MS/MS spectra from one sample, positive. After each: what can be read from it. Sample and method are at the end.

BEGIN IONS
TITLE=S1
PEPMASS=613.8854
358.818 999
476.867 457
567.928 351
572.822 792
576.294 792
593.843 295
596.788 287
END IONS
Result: Reads as inorganic or metal-containing ion. The spectrum may be mixed. Retention time: 1823 s. CE 35.

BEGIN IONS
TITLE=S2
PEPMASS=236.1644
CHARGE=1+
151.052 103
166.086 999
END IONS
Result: Candidate ion formulas, none certain: C14H22NO2+ (score 0.58, explains 54%). The first would be C14H21NO2 as [M+H]+. Retention time: 2013 s. CE 35.

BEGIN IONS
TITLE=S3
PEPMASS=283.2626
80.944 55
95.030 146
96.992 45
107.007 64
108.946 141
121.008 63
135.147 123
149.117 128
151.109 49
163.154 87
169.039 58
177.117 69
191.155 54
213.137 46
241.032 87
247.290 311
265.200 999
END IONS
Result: Best ion formula, uncertain: C18H35O2+. Some main peaks are unassigned, so the spectrum may be mixed. Retention time: 1969 s. CE 35.

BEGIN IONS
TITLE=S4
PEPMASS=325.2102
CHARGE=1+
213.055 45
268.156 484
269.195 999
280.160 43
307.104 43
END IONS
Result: Best ion formula, uncertain: C20H26N3O+. The selected precursor is its M+1 isotope peak. Retention time: 2011 s. CE 35.

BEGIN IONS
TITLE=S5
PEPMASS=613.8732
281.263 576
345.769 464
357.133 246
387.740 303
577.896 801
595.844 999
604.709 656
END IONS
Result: Reads as inorganic or metal-containing ion. The spectrum may be mixed. Retention time: 2006 s. CE 35.

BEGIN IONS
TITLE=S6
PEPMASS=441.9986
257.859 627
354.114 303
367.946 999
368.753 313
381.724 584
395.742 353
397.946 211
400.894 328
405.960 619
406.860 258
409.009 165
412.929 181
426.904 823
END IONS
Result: Reads as inorganic or metal-containing ion. The spectrum may be mixed. Retention time: 1863 s. CE 35.

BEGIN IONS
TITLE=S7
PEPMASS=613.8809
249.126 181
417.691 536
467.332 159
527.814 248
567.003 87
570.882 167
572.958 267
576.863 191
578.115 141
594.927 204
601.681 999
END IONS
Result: Reads as inorganic or metal-containing ion. The spectrum may be mixed. Retention time: 1886 s. CE 35.

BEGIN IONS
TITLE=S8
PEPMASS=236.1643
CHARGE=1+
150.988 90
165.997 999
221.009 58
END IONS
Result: Best ion formula, uncertain: C14H22NO2+. Some main peaks are unassigned, so the spectrum may be mixed. Retention time: 1937 s. CE 35.

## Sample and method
Acquired on: LTQ-FT (Thermo Fisher Scientific)
Run details: blank or medium control
Dataset: LC-MS analysis of parsley
Accession: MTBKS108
